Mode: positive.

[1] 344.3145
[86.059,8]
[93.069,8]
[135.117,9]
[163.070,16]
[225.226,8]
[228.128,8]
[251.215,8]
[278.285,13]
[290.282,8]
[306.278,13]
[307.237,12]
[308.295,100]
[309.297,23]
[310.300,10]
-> Ion formula probably C20H42NO3+. (p = 0.87). Eluted at 333 s.
Peak formulas, by exact mass: m/z 308.295 C20H38NO+ loss of 2 H2O; m/z 290.282 C20H36N+ loss of 3 H2O; m/z 278.285 C19H36N+ loss of CH6O3; m/z 135.117 C10H15+; m/z 93.069 C7H9+; m/z 86.059 C4H8NO+

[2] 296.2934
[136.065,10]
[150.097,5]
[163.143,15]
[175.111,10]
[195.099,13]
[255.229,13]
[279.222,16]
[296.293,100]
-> Ion formula probably C19H38NO+. This scan alone may not settle the call. Eluted at 360 s.

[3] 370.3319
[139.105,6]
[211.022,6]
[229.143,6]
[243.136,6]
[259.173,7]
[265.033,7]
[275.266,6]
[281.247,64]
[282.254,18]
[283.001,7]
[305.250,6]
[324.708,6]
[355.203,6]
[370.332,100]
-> Ion formula probably C22H44NO3+. (p = 0.84). Eluted at 364 s.
Peak formulas, by exact mass: m/z 370.332 C22H44NO3+ (precursor); m/z 281.247 C18H33O2+ loss of C4H11NO

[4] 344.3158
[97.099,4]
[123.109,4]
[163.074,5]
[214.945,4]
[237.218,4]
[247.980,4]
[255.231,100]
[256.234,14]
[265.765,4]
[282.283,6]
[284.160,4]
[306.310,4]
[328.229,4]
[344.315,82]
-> Ion formula probably C20H42NO3+. (p = 0.87). Eluted at 350 s.
Peak formulas, by exact mass: m/z 344.315 C20H42NO3+ (precursor); m/z 255.231 C16H31O2+ loss of C4H11NO

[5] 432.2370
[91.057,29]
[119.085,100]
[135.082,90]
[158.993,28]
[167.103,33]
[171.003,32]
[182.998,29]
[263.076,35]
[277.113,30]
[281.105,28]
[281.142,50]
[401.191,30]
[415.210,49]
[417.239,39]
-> The ion is C24H34NO6+. This scan alone may not settle the call. Some main peaks are unassigned, so the spectrum may be mixed. Eluted at 325 s.

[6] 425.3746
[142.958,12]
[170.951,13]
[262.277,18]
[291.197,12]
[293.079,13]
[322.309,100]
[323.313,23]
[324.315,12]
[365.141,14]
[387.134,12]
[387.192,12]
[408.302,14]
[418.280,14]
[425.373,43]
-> Ion formula probably C25H49N2O3+. Some main peaks are unassigned, so the spectrum may be mixed. Eluted at 372 s.

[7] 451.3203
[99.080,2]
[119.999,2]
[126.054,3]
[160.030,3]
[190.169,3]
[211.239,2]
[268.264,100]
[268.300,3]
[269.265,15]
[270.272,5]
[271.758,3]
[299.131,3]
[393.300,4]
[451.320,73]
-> [M+H]+ of C22H46N2O5S; a weak lead is CCCCCCCCCCCCCC(=O)NCCC[N+](C)(C)CC(O)CS(=O)(=O)[O-] or something close to it. (p = 0.63). Eluted at 320 s.
Peak formulas, by exact mass: m/z 451.320 C22H47N2O5S+ (precursor); m/z 268.264 C17H34NO+
Possible structures for C22H46N2O5S [M+H]+ (probability): CCCCCCCCCCCCCC(=O)NCCC[N+](C)(C)CC(O)CS(=O)(=O)[O-] 63%; none of these 37%

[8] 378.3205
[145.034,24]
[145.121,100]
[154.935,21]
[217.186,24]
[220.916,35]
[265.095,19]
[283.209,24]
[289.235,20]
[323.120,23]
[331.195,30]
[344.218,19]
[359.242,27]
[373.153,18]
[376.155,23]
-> Ion formula probably C20H44NO5+. This scan alone may not settle the call. Some main peaks are unassigned, so the spectrum may be mixed. Eluted at 353 s.

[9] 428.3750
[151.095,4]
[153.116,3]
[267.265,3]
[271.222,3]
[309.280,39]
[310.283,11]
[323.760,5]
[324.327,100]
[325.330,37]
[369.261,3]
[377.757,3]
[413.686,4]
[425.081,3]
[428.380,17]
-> Ion formula probably C25H50NO4+. This scan alone may not settle the call. (p = 0.80). Eluted at 393 s.
Peak formulas, by exact mass: m/z 324.327 C21H42NO+; m/z 309.280 C20H37O2+; m/z 151.095 C6H15O4+

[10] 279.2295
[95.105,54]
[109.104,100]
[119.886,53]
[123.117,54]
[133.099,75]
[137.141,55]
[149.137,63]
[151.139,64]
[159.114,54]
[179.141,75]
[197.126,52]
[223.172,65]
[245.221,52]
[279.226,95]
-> Fragments with one fitting formula: 123.117 C9H15+. No formula scored well. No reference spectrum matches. Eluted at 365 s.

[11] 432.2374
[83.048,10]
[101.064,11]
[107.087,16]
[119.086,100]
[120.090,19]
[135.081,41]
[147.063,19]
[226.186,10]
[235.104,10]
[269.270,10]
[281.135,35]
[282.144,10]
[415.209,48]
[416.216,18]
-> The ion is C24H34NO6+. This scan alone may not settle the call. (p = 0.91). Eluted at 322 s.
Peak formulas, by exact mass: m/z 415.209 C24H31O6+ loss of NH3; m/z 135.081 C9H11O+; m/z 119.086 C9H11+; m/z 83.048 C5H7O+

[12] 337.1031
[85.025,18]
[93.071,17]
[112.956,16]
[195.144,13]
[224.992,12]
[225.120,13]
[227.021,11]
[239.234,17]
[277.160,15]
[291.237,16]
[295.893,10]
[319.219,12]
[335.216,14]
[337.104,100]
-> Ion formula probably C18H18NaO5+. This ion alone may not settle the call. Eluted at 332 s.

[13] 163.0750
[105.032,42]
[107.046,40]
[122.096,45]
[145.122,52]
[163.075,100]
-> Ion formula probably C10H11O2+. Eluted at 370 s.

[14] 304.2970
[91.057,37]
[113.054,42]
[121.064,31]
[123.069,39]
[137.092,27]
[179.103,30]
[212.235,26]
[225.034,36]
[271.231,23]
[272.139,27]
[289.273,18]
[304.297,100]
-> The ion is C21H38N+. This scan alone may not settle the call. Some main peaks are unassigned, so the spectrum may be mixed. Eluted at 357 s.

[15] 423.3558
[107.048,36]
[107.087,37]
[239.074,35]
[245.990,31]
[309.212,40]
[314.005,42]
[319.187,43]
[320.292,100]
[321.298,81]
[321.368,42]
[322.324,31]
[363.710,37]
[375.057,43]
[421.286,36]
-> The ion is C25H47N2O3+. This scan alone may not settle the call. Some main peaks are unassigned, so the spectrum may be mixed. Eluted at 349 s.

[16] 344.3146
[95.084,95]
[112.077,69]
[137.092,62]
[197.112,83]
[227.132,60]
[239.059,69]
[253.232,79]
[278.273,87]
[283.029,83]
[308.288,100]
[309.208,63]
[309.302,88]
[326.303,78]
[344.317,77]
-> The ion is C20H42NO3+. This scan alone may not settle the call. Some main peaks are unassigned, so the spectrum may be mixed. Eluted at 335 s.

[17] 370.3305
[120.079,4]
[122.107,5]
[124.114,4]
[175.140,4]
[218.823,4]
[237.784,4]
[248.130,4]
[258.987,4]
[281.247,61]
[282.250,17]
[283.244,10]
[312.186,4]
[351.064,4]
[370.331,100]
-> Ion formula probably C22H44NO3+. This scan alone may not settle the call. (p = 0.82). Eluted at 362 s.
Peak formulas, by exact mass: m/z 370.331 C22H44NO3+ (precursor); m/z 281.247 C18H33O2+ loss of C4H11NO; m/z 120.079 C8H10N+

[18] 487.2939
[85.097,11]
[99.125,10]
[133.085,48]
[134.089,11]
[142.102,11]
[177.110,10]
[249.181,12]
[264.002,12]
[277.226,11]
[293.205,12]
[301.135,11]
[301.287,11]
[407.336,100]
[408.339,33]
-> Ion formula probably C22H47O9S+. This ion alone may not settle the call. (p = 0.66). Eluted at 383 s.
Peak formulas, by exact mass: m/z 407.336 C22H47O6+ loss of SO3; m/z 133.085 C6H13O3+

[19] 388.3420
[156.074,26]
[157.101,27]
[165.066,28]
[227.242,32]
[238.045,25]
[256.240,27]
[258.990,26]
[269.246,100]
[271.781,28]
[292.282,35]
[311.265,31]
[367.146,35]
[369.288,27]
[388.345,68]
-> Ion formula probably C22H46NO4+. This scan alone may not settle the call. Some main peaks are unassigned, so the spectrum may be mixed. Eluted at 363 s.

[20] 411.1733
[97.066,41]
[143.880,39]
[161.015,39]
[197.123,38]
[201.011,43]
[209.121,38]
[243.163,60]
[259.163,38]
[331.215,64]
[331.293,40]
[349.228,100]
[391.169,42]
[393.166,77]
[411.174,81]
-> Losses from the precursor: HF to 391.169, SO3 to 331.215. Fragments with one fitting formula: 97.066 C6H9O+. No formula scored well. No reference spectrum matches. Eluted at 371 s.

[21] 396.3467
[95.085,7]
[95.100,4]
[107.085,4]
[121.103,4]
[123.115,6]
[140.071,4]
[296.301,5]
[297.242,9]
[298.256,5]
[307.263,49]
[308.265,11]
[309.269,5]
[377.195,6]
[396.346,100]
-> Ion formula probably C24H46NO3+. (p = 0.60). Eluted at 373 s.
Peak formulas, by exact mass: m/z 396.346 C24H46NO3+ (precursor); m/z 307.263 C20H35O2+ loss of C4H11NO; m/z 297.242 C18H33O3+ loss of C6H13N; m/z 140.071 C7H10NO2+; m/z 123.115 C9H15+; m/z 107.085 C8H11+; m/z 95.085 C7H11+

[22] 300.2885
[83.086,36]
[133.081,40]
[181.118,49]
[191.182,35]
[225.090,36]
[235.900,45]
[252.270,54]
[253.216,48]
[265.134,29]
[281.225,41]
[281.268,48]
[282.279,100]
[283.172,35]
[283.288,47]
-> Ion formula probably C18H38NO2+. Eluted at 343 s.

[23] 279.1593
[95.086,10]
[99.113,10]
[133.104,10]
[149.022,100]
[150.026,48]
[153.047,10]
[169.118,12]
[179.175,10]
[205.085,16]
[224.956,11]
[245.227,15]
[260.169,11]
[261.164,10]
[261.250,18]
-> Ion C16H23O4+, likely [M+H]+ of C16H22O4; structure open. Eluted at 389 s.

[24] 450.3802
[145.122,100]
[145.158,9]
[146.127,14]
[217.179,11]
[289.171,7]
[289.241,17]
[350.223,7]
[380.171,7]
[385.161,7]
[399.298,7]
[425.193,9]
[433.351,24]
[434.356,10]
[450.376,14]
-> Ion formula probably C24H52NO6+. (p = 0.51). Eluted at 393 s.
Peak formulas, by exact mass: m/z 450.376 C24H52NO6+ (precursor); m/z 433.351 C24H49O6+ loss of NH3; m/z 217.179 C12H25O3+; m/z 145.158 C9H21O+; m/z 145.122 C8H17O2+

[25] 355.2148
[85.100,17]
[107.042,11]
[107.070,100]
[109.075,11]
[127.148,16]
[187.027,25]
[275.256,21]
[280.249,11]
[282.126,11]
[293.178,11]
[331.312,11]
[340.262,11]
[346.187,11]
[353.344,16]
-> Likely 2-(2-dodecoxyethoxy)ethyl hydrogen sulfate, CCCCCCCCCCCCOCCOCCOS(=O)(=O)O or a close isomer (C16H34O6S, [M+H]+). Class: Organic sulfuric acids and derivatives. This scan alone may not settle the call. (p = 0.71). Eluted at 372 s.
Peak formulas, by exact mass: m/z 293.178 C14H29O4S+ loss of C2H6O2; m/z 275.256 C16H35O3+ loss of SO3; m/z 187.027 C4H11O6S+; m/z 127.148 C9H19+; m/z 107.070 C4H11O3+; m/z 85.100 C6H13+
Possible structures for C16H34O6S [M+H]+ (probability): 2-(2-dodecoxyethoxy)ethyl hydrogen sulfate, CCCCCCCCCCCCOCCOCCOS(=O)(=O)O 71%; none of these 29%

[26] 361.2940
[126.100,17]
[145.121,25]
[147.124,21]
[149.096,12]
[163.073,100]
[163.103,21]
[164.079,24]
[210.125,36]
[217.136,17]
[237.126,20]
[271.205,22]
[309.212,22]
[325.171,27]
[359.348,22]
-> Ion formula probably C20H41O5+. This ion alone may not settle the call. Some main peaks are unassigned, so the spectrum may be mixed. Eluted at 357 s.

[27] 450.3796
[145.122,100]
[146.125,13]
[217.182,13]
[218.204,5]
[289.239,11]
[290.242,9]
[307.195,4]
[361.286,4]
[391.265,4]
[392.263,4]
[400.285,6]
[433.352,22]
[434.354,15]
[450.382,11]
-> Ion formula probably C24H52NO6+. This ion alone may not settle the call. (p = 0.54). Eluted at 393 s.
Peak formulas, by exact mass: m/z 450.382 C24H52NO6+ (precursor); m/z 433.352 C24H49O6+ loss of NH3; m/z 289.239 C16H33O4+; m/z 145.122 C8H17O2+

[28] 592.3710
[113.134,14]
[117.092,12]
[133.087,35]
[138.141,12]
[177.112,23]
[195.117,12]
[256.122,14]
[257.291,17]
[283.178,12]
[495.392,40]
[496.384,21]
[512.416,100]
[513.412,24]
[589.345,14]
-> Ion formula probably C26H58NO11S+. This scan alone may not settle the call. Eluted at 391 s.

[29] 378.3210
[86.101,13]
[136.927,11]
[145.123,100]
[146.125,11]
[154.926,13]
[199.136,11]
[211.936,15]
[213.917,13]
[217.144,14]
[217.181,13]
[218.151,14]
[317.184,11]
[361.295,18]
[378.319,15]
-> Ion formula probably C20H44NO5+. Eluted at 357 s.

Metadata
Sample origin: Homo sapiens
Mass spectrometer: maXis
Time: week 9
Method: C18 positive ESI, maXis Q-TOF
Treatment: personal products resumed
Clinical group: healthy
Material: skin swab, Arm
Title: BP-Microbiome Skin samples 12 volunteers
